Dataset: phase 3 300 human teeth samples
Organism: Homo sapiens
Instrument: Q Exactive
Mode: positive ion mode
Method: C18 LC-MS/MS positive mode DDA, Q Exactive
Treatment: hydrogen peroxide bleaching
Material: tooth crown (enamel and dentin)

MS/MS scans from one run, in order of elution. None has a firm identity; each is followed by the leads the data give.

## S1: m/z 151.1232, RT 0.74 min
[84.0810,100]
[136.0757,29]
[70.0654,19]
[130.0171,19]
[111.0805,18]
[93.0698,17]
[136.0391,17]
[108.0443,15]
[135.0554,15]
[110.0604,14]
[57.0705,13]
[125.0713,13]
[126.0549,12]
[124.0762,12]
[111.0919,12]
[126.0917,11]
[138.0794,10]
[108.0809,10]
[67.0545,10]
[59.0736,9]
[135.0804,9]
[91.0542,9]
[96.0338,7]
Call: Best ion formula, uncertain: C9H15N2+. Much of the strong signal is not assigned to this ion.

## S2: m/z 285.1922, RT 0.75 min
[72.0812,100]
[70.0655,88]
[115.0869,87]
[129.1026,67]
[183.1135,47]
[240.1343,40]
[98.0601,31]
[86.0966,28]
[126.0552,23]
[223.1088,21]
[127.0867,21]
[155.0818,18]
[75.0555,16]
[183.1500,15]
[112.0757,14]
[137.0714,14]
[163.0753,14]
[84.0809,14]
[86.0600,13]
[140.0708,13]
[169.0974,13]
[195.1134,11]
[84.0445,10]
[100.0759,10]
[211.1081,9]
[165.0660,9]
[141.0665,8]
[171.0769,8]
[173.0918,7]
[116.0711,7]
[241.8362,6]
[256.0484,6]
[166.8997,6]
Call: C13H25N4O3+; most likely C13H24N4O3 as [M+H]+. No structure assigned. A better scan would help confirm this.
Fragment ions: m/z 240.1343 C11H18N3O3+ | m/z 211.1081 C10H15N2O3+ | m/z 195.1134 C10H15N2O2+ | m/z 183.1500 C10H19N2O+ | m/z 183.1135 C9H15N2O2+ | m/z 173.0918 C7H13N2O3+ | m/z 171.0769 C7H11N2O3+ | m/z 169.0974 C8H13N2O2+ | m/z 163.0753 C10H11O2+ | m/z 155.0818 C7H11N2O2+ | m/z 141.0665 C6H9N2O2+ | m/z 140.0708 C7H10NO2+ | m/z 137.0714 C7H9N2O+ | m/z 129.1026 C6H13N2O+ | m/z 127.0867 C6H11N2O+ | m/z 126.0552 C6H8NO2+ | m/z 116.0711 C5H10NO2+ | m/z 115.0869 C5H11N2O+ | m/z 112.0757 C6H10NO+ | m/z 100.0759 C5H10NO+ | m/z 98.0601 C5H8NO+ | m/z 86.0966 C5H12N+ | m/z 86.0600 C4H8NO+ | m/z 84.0809 C5H10N+ | m/z 84.0445 C4H6NO+ | m/z 75.0555 C2H7N2O+ | m/z 72.0812 C4H10N+ | m/z 70.0655 C4H8N+

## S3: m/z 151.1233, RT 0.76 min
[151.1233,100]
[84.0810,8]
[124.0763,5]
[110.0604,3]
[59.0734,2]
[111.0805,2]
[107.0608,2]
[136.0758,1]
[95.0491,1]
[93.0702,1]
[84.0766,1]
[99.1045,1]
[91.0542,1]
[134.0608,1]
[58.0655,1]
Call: C9H15N2+; most likely C9H14N2 as [M+H]+. No structure assigned.
Structure candidates for C9H14N2 [M+H]+, most likely first: Pheniprazine, CC(Cc1ccccc1)NN, p=29% | 2,7a-dimethyl-1,2,3,3a-tetrahydrobenzimidazole, CC1NC2C=CC=CC2(C)N1, p=4% | none of these, p=67%
Fragment ions: m/z 151.1233 C9H15N2+ precursor | m/z 107.0608 C6H7N2+ | m/z 93.0702 C7H9+ | m/z 91.0542 C7H7+ | m/z 84.0810 C5H10N+ | m/z 58.0655 C3H8N+

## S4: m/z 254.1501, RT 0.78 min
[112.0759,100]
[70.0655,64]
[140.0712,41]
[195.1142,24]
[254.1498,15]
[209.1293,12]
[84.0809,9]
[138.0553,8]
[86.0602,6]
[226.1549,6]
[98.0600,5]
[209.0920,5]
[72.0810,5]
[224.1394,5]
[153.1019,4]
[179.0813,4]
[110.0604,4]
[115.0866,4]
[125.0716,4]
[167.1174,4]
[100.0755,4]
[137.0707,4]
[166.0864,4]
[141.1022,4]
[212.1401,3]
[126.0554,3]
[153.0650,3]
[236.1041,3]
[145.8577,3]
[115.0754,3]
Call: C12H20N3O3+; most likely C12H19N3O3 as [M+H]+. No structure assigned.
Structure candidates for C12H19N3O3 [M+H]+, most likely first: CC(=O)N1CCCC1C(=O)N1CCCC1C(N)=O, p=49% | CC=C(NC(=O)C1CCCN1C(C)=O)C(=O)NC, p=3% | none of these, p=48%
Fragment ions: m/z 254.1498 C12H20N3O3+ precursor | m/z 226.1549 C11H20N3O2+ | m/z 224.1394 C11H18N3O2+ | m/z 209.1293 C11H17N2O2+ | m/z 209.0920 C10H13N2O3+ | m/z 195.1142 C10H15N2O2+ | m/z 179.0813 C9H11N2O2+ | m/z 153.1019 C8H13N2O+ | m/z 140.0712 C7H10NO2+ | m/z 138.0553 C7H8NO2+ | m/z 112.0759 C6H10NO+ | m/z 110.0604 C6H8NO+ | m/z 98.0600 C5H8NO+ | m/z 86.0602 C4H8NO+ | m/z 84.0809 C5H10N+ | m/z 72.0810 C4H10N+ | m/z 70.0655 C4H8N+

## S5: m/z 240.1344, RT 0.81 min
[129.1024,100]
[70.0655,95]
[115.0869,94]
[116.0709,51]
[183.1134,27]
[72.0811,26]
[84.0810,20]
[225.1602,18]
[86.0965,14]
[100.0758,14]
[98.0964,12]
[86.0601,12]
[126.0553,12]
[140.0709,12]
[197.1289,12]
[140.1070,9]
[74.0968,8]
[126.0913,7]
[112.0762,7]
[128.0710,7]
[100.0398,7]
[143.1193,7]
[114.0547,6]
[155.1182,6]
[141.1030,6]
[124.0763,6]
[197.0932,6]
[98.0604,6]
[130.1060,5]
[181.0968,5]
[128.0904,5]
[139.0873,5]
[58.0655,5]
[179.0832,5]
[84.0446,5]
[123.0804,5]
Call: C11H18N3O3+; most likely C11H17N3O3 as [M+H]+. No structure assigned. A better scan would help confirm this.
Structure candidates for C11H17N3O3 [M+H]+, most likely first: O=C1CCC(C(=O)NCC(=O)N2CCCC2)N1, p=19% | none of these, p=81%
Fragment ions: m/z 197.1289 C10H17N2O2+ | m/z 197.0932 C9H13N2O3+ | m/z 183.1134 C9H15N2O2+ | m/z 181.0968 C9H13N2O2+ | m/z 155.1182 C8H15N2O+ | m/z 141.1030 C7H13N2O+ | m/z 140.1070 C8H14NO+ | m/z 140.0709 C7H10NO2+ | m/z 139.0873 C7H11N2O+ | m/z 129.1024 C6H13N2O+ | m/z 128.0710 C6H10NO2+ | m/z 126.0913 C7H12NO+ | m/z 126.0553 C6H8NO2+ | m/z 124.0763 C7H10NO+ | m/z 123.0804 C8H11O+ | m/z 116.0709 C5H10NO2+ | m/z 115.0869 C5H11N2O+ | m/z 114.0547 C5H8NO2+ | m/z 112.0762 C6H10NO+ | m/z 100.0758 C5H10NO+ | m/z 100.0398 C4H6NO2+ | m/z 98.0964 C6H12N+ | m/z 98.0604 C5H8NO+ | m/z 86.0965 C5H12N+ | m/z 86.0601 C4H8NO+ | m/z 84.0810 C5H10N+ | m/z 84.0446 C4H6NO+ | m/z 74.0968 C4H12N+ | m/z 72.0811 C4H10N+ | m/z 70.0655 C4H8N+ | m/z 58.0655 C3H8N+

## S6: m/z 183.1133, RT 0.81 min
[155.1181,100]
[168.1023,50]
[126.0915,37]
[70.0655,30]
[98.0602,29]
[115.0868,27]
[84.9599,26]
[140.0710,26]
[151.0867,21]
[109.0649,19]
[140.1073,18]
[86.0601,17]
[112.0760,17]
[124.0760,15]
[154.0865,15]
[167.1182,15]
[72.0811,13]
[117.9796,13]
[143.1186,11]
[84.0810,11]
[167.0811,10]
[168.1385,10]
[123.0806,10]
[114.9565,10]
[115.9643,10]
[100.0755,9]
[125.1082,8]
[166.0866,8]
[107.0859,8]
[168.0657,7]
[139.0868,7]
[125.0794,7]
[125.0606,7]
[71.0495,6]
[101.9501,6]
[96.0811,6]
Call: Best ion formula, uncertain: C9H15N2O2+. A better scan would help confirm this.
Fragment ions: m/z 167.0811 C8H11N2O2+ | m/z 166.0866 C9H12NO2+ | m/z 155.1181 C8H15N2O+ | m/z 154.0865 C8H12NO2+ | m/z 151.0867 C8H11N2O+ | m/z 140.1073 C8H14NO+ | m/z 140.0710 C7H10NO2+ | m/z 139.0868 C7H11N2O+ | m/z 126.0915 C7H12NO+ | m/z 125.1082 C7H13N2+ | m/z 125.0606 C7H9O2+ | m/z 124.0760 C7H10NO+ | m/z 123.0806 C8H11O+ | m/z 115.0868 C5H11N2O+ | m/z 112.0760 C6H10NO+ | m/z 109.0649 C7H9O+ | m/z 107.0859 C8H11+ | m/z 100.0755 C5H10NO+ | m/z 98.0602 C5H8NO+ | m/z 96.0811 C6H10N+ | m/z 86.0601 C4H8NO+ | m/z 84.0810 C5H10N+ | m/z 72.0811 C4H10N+ | m/z 71.0495 C4H7O+ | m/z 70.0655 C4H8N+

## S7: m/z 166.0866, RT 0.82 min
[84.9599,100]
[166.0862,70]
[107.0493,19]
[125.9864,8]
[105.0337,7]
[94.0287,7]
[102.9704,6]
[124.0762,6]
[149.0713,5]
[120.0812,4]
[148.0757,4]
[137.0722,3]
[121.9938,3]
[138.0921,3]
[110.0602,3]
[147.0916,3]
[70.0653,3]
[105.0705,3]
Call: Best ion formula, uncertain: C9H12NO2+. May be an in-source fragment.

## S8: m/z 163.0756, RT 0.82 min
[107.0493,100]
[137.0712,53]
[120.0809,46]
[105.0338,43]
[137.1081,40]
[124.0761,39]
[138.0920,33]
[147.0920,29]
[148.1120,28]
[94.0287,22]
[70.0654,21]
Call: Small ions: 107.0493 C7H7O+, 94.0287 C5H4NO+, 70.0654 C4H8N+. Possible markers: 70.0654 (proline immonium).

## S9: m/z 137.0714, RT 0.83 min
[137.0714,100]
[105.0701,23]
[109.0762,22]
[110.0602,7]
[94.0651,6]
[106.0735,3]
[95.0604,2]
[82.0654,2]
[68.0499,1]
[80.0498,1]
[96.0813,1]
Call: Composition C7H9N2O+; not identified further.
Fragment ions: m/z 137.0714 C7H9N2O+ precursor | m/z 110.0602 C6H8NO+ | m/z 109.0762 C6H9N2+ | m/z 95.0604 C5H7N2+ | m/z 94.0651 C6H8N+ | m/z 82.0654 C5H8N+ | m/z 80.0498 C5H6N+ | m/z 68.0499 C4H6N+

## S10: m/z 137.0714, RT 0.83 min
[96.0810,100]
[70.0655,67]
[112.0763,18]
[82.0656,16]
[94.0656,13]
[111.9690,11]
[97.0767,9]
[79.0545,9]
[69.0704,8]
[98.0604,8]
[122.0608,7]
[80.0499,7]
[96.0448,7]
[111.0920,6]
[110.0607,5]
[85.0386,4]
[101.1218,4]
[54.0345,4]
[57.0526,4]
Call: Best ion formula, uncertain: C7H9N2O+. Much of the strong signal is not assigned to this ion.

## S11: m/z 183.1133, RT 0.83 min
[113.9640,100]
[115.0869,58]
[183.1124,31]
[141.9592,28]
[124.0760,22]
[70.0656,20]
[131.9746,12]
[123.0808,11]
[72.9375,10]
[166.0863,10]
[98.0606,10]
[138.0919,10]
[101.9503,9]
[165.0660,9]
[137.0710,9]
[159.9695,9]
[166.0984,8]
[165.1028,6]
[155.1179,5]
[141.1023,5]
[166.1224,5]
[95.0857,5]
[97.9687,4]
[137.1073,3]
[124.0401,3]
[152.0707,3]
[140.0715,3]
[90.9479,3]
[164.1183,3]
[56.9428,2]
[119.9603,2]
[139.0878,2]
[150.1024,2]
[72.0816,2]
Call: Composition C9H15N2O2+; not identified further. A better scan would help confirm this. Much of the strong signal is not assigned to this ion.

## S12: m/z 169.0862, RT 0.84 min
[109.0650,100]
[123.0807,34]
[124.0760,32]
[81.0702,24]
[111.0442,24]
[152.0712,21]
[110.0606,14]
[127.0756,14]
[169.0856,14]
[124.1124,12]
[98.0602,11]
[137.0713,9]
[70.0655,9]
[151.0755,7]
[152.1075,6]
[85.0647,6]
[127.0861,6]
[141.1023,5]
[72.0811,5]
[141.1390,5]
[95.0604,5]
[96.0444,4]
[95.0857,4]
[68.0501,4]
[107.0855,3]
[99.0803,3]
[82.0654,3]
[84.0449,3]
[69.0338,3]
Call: C9H13O3+; most likely C9H12O3 as [M+H]+. No structure assigned.
Structure candidates for C9H12O3 [M+H]+, most likely first: 3-methyl-2-(3-oxobutyl)-2H-furan-5-one, CC(=O)CCC1OC(=O)C=C1C, p=8% | 3,5-dimethyl-5-(2-oxopropyl)furan-2-one, CC(=O)CC1(C)C=C(C)C(=O)O1, p=5% | 2-(3-oxobutyl)cyclopentane-1,3-dione, CC(=O)CCC1C(=O)CCC1=O, p=3% | CC(=O)CCC1=C(C)COC1=O (in silico), p=3% | none of these, p=81%
Fragment ions: m/z 169.0856 C9H13O3+ precursor | m/z 151.0755 C9H11O2+ | m/z 127.0756 C7H11O2+ | m/z 123.0807 C8H11O+ | m/z 111.0442 C6H7O2+ | m/z 109.0650 C7H9O+ | m/z 95.0857 C7H11+ | m/z 85.0647 C5H9O+ | m/z 81.0702 C6H9+

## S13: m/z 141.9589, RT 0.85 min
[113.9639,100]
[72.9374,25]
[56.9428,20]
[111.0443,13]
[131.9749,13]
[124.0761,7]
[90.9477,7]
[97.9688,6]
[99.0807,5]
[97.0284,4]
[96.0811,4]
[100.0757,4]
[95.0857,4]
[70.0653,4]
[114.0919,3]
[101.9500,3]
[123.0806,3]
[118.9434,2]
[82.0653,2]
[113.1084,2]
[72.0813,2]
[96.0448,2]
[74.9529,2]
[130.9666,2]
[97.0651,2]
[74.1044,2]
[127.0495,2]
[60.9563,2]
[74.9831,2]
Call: Reads as iron adduct ion (FeC3H4NO2+).

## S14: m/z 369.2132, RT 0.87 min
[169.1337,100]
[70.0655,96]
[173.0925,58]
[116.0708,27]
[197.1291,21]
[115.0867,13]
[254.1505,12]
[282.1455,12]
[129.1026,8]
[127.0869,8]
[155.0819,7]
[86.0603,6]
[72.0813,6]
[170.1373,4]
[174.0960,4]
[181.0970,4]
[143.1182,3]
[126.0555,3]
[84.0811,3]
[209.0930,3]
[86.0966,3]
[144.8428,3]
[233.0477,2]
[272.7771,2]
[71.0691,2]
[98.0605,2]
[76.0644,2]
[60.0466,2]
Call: Likely Pro-Val-Gly-Pro, CC(C)C(NC(=O)C1CCCN1)C(=O)NCC(=O)N1CCCC1C(=O)O or a close isomer (C17H28N4O5, [M+H]+).
Structure candidates for C17H28N4O5 [M+H]+, most likely first: Pro-Val-Gly-Pro, CC(C)C(NC(=O)C1CCCN1)C(=O)NCC(=O)N1CCCC1C(=O)O, p=73% | none of these, p=27%
Fragment ions: m/z 282.1455 C13H20N3O4+ | m/z 254.1505 C12H20N3O3+ | m/z 197.1291 C10H17N2O2+ | m/z 173.0925 C7H13N2O3+ | m/z 169.1337 C9H17N2O+ | m/z 155.0819 C7H11N2O2+ | m/z 129.1026 C6H13N2O+ | m/z 127.0869 C6H11N2O+ | m/z 116.0708 C5H10NO2+ | m/z 115.0867 C5H11N2O+ | m/z 86.0603 C4H8NO+ | m/z 72.0813 C4H10N+ | m/z 70.0655 C4H8N+

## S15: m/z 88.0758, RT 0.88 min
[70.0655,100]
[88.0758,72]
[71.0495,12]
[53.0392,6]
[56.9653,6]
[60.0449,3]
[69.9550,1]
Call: C4H10NO+; most likely C4H9NO as [M+H]+. No structure assigned. A better scan would help confirm this.
Structure candidates for C4H9NO [M+H]+, most likely first: 3-iminobutan-2-ol, CC(=N)C(C)O, p=12% | 4-iminobutan-2-ol, CC(O)CC=N, p=7% | 4-iminobutan-1-ol, N=CCCCO, p=5% | none of these, p=76%
Fragment ions: m/z 88.0758 C4H10NO+ precursor | m/z 71.0495 C4H7O+ | m/z 70.0655 C4H8N+ | m/z 53.0392 C4H5+

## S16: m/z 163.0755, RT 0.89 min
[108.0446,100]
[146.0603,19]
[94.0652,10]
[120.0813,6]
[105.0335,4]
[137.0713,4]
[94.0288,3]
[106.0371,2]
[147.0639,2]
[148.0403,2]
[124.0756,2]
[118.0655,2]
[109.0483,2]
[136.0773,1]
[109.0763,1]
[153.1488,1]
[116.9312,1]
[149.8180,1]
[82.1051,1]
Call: Best ion formula, uncertain: C10H11O2+. A better scan would help confirm this. Much of the strong signal is not assigned to this ion.
